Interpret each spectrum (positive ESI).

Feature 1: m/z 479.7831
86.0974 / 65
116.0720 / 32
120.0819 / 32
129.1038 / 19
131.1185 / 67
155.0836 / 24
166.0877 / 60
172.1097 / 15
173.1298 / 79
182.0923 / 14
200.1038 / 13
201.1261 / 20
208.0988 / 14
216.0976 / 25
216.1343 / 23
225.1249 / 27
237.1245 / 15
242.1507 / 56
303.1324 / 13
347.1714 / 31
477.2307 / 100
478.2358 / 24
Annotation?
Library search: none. Formula: undetermined. Fragments with one fitting formula: 173.1298 C8H17N2O2+, 166.0877 C9H12NO2+, 120.0819 C8H10N+, 116.0720 C5H10NO2+, 86.0974 C5H12N+. Possible markers: 120.0819 (phenylalanine immonium), 86.0974 (leucine or isoleucine immonium). Retention 3.5 min.

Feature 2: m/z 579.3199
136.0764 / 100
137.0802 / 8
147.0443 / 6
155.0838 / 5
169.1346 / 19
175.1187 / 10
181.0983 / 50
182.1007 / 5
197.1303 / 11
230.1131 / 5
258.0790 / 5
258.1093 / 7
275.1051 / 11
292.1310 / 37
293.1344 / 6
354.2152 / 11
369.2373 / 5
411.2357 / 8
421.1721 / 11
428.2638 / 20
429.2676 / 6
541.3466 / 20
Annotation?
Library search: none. Formula: undetermined. Fragments with one fitting formula: 169.1346 C9H17N2O+, 136.0764 C8H10NO+. Possible markers: 136.0764 (tyrosine immonium). Retention 3.7 min.

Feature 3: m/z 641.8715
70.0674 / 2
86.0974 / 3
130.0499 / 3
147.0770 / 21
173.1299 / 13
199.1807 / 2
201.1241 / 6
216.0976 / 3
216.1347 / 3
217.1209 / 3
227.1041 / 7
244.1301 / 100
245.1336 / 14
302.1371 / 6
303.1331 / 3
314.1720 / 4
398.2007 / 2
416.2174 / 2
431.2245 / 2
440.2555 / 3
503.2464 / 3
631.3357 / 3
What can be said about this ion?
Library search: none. Formula: undetermined. Fragments with one fitting formula: 173.1299 C8H17N2O2+, 147.0770 C5H11N2O3+. Retention 3.7 min.

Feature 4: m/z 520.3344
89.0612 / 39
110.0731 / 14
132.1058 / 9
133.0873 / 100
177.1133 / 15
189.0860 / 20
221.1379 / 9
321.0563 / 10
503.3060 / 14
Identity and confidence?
Likely undecaethylene glycol, OCCOCCOCCOCCOCCOCCOCCOCCOCCOCCOCCO (C22H46O12, [M+NH4]+). This scan alone may not settle the call. Retention 3.7 min.
Ranked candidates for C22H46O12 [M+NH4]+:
  undecaethylene glycol, OCCOCCOCCOCCOCCOCCOCCOCCOCCOCCOCCO 0.90
  not listed 0.10

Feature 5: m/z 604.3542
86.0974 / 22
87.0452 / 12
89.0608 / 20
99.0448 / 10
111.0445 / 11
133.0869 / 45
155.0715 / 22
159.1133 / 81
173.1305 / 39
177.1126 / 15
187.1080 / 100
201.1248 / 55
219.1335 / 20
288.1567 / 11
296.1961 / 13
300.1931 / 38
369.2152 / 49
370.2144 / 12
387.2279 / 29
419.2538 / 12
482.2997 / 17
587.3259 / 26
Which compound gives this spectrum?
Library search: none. Formula: undetermined. Fragments with one fitting formula: 155.0715 C8H11O3+, 133.0869 C6H13O3+, 89.0608 C4H9O2+, 87.0452 C4H7O2+, 86.0974 C5H12N+. Possible markers: 133.0869 (polyethylene glycol unit), 89.0608 (polyethylene glycol unit), 86.0974 (leucine or isoleucine immonium). Retention 3.8 min.

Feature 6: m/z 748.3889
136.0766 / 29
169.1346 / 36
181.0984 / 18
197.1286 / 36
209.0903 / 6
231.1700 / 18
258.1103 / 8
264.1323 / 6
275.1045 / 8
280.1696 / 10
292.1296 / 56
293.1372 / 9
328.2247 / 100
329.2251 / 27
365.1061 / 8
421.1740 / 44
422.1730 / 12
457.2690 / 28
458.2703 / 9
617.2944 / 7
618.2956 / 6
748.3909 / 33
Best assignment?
Assigned ions: 328.2247 C16H30N3O4+, 169.1346 C9H17N2O+, 136.0766 C8H10NO+. [M+H]+ of C35H53N7O11; a weak lead is CC(C)CC(NC(=O)C(NC(=O)C1CCCN1C(=O)C(CCC(=O)O)NC(=O)C(CCC(N)=O)NC(=O)C(N)Cc1ccc(O)cc1)C(C)C)C(=O)O or something close to it. Retention 3.8 min.
Ranked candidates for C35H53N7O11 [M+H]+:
  CC(C)CC(NC(=O)C(NC(=O)C1CCCN1C(=O)C(CCC(=O)O)NC(=O)C(CCC(N)=O)NC(=O)C(N)Cc1ccc(O)cc1)C(C)C)C(=O)O 0.52
  not listed 0.48

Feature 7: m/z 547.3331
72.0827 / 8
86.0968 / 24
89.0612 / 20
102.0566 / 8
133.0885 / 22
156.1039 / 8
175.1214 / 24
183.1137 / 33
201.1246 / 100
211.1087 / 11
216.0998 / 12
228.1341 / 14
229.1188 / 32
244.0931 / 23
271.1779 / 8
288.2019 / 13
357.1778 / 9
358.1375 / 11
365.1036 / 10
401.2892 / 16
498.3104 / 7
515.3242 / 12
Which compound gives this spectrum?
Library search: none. Formula: undetermined. Fragments with one fitting formula: 86.0968 C5H12N+. Possible markers: 86.0968 (leucine or isoleucine immonium). Retention 3.8 min.

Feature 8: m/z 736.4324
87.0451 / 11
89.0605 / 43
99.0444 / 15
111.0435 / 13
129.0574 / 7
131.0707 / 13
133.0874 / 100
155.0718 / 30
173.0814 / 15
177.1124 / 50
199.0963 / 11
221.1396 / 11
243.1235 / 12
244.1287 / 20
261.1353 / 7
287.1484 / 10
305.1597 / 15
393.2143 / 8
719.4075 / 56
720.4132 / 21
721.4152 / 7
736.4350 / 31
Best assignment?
Assigned ions: 719.4075 C32H63O17+, 133.0874 C6H13O3+. Best ion formula, uncertain: C32H66NO17+. Retention 4.0 min.

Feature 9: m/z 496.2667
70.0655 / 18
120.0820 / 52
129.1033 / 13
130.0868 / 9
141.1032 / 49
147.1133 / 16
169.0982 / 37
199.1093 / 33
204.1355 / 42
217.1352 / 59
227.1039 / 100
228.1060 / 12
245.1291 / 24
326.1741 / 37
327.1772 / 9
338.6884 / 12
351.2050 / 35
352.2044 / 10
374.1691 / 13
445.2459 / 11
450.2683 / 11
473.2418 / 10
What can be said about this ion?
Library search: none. Tentative formulas, best first: C24H38N3O8+, score 0.32. Fragments with one fitting formula: 169.0982 C8H13N2O2+, 147.1133 C6H15N2O2+, 141.1032 C7H13N2O+, 120.0820 C8H10N+, 70.0655 C4H8N+. Possible markers: 120.0820 (phenylalanine immonium), 70.0655 (proline immonium). Retention 4.1 min.

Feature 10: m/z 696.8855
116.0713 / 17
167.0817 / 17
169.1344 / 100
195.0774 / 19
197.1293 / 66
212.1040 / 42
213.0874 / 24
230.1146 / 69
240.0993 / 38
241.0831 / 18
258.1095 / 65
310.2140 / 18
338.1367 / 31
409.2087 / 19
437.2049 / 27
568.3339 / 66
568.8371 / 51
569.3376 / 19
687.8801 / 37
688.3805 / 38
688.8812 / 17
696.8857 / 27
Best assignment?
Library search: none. Formula: undetermined. Fragments with one fitting formula: 116.0713 C5H10NO2+. Retention 4.2 min.

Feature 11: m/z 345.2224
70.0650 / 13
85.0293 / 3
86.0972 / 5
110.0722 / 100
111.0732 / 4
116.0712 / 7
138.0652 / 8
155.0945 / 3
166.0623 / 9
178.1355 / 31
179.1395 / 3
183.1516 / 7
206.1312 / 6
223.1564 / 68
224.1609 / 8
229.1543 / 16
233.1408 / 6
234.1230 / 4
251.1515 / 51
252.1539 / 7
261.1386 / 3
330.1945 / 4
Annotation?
Probably not a sample metabolite as such: magnesium adduct ion, MgC13H34N2O5Na+. Retention 4.2 min.

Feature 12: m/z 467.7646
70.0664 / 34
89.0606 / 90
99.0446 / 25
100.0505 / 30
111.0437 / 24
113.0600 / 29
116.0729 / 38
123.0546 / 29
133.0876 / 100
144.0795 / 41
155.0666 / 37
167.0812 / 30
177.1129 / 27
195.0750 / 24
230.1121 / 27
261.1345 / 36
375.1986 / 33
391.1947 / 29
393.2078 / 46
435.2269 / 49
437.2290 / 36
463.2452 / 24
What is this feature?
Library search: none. Formula: undetermined. Fragments with one fitting formula: 100.0505 C3H6N3O+, 99.0446 C5H7O2+, 89.0606 C4H9O2+. Possible markers: 89.0606 (polyethylene glycol unit). Retention 4.3 min.

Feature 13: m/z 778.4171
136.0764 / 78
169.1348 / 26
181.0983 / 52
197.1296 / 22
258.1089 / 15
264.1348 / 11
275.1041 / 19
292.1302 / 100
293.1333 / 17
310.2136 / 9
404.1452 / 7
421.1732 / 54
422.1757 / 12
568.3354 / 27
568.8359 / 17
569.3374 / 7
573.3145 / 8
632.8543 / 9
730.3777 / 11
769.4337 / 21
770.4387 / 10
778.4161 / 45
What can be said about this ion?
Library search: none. Formula: undetermined. Fragments with one fitting formula: 169.1348 C9H17N2O+, 136.0764 C8H10NO+. Possible markers: 136.0764 (tyrosine immonium). Retention 4.3 min.

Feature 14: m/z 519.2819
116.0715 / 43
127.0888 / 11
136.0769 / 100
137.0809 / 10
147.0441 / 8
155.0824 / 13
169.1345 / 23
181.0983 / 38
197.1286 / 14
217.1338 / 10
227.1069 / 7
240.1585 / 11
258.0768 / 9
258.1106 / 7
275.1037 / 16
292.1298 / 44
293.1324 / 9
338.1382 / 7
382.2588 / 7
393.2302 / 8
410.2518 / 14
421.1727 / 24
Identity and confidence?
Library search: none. Formula: undetermined. Fragments with one fitting formula: 155.0824 C7H11N2O2+, 136.0769 C8H10NO+, 116.0715 C5H10NO2+. Possible markers: 136.0769 (tyrosine immonium). Retention 4.3 min.

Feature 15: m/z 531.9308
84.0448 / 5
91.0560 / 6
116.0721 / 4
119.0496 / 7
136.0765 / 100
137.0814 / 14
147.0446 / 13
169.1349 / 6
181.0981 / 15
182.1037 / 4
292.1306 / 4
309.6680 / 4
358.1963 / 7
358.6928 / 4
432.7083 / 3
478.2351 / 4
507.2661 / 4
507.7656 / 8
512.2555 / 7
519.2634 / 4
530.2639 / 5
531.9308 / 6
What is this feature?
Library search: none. Formula: undetermined. Fragments with one fitting formula: 169.1349 C9H17N2O+, 136.0765 C8H10NO+, 84.0448 C4H6NO+. Possible markers: 136.0765 (tyrosine immonium). Retention 4.3 min.

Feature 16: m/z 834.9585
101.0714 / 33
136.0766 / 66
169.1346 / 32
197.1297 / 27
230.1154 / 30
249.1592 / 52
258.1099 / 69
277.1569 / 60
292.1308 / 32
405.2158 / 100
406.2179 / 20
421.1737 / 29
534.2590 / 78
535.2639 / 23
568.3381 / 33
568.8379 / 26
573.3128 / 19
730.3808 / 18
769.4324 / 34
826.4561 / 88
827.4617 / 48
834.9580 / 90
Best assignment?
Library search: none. Formula: undetermined. Fragments with one fitting formula: 169.1346 C9H17N2O+, 136.0766 C8H10NO+, 101.0714 C4H9N2O+. Possible markers: 136.0766 (tyrosine immonium). Retention 4.4 min.

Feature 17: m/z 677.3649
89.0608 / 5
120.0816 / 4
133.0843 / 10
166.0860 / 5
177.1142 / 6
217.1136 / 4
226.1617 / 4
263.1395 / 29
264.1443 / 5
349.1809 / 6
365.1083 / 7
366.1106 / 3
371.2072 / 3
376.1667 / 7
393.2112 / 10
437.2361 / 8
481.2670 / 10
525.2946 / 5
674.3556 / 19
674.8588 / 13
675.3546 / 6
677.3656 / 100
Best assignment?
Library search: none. Formula: undetermined. Fragments with one fitting formula: 120.0816 C8H10N+, 89.0608 C4H9O2+. Possible markers: 89.0608 (polyethylene glycol unit). Retention 4.4 min.

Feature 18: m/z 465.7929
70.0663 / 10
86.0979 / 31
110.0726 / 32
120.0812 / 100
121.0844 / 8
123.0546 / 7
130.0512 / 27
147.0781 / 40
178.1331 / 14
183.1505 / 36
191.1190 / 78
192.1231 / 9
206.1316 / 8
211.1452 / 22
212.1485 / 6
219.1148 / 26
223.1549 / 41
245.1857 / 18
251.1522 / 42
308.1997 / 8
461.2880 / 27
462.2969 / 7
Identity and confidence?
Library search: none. Formula: undetermined. Fragments with one fitting formula: 130.0512 C5H8NO3+, 120.0812 C8H10N+, 70.0663 C4H8N+. Possible markers: 120.0812 (phenylalanine immonium). Retention 4.5 min.

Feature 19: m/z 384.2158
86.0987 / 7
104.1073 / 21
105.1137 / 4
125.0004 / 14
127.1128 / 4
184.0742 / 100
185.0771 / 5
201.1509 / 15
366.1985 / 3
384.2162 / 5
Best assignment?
Fragment formulas: 184.0742 C5H15NO4P+, 104.1073 C5H14NO+. A weak lead: LPC 8:0, C16H34NO7P, [M+H]+. Retention 4.5 min.

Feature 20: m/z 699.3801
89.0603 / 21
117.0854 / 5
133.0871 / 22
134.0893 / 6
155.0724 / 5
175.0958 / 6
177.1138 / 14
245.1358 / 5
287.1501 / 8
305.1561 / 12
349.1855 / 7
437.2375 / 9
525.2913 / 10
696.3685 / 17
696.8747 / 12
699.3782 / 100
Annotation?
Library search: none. Formula: undetermined. Fragments with one fitting formula: 133.0871 C6H13O3+, 89.0603 C4H9O2+. Possible markers: 133.0871 (polyethylene glycol unit), 89.0603 (polyethylene glycol unit). Retention 4.5 min.

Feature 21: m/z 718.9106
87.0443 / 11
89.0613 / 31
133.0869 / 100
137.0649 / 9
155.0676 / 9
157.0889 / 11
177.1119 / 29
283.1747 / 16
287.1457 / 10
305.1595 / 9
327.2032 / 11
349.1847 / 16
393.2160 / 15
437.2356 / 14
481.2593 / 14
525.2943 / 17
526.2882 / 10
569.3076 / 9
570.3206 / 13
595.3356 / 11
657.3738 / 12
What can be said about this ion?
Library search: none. Formula: undetermined. Fragments with one fitting formula: 133.0869 C6H13O3+, 87.0443 C4H7O2+. Possible markers: 133.0869 (polyethylene glycol unit). Retention 4.5 min.

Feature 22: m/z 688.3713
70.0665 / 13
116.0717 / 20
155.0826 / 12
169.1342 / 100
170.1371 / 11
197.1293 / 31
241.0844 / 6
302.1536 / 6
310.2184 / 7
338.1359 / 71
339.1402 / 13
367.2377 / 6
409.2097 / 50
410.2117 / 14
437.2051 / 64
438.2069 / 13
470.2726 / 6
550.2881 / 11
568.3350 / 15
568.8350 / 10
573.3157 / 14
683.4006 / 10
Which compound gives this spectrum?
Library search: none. Formula: undetermined. Fragments with one fitting formula: 155.0826 C7H11N2O2+, 116.0717 C5H10NO2+. Retention 4.5 min.

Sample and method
Source given for the study: food metagenome
MS platform: maXis
Preparation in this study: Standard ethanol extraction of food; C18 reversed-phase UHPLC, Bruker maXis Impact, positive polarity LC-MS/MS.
This injection: food item: butter; extract: ethanol; material: food; method: C18 RP-UHPLC, positive polarity, maXis Impact
Study: GFOP - Food - Plate9 complex
Repository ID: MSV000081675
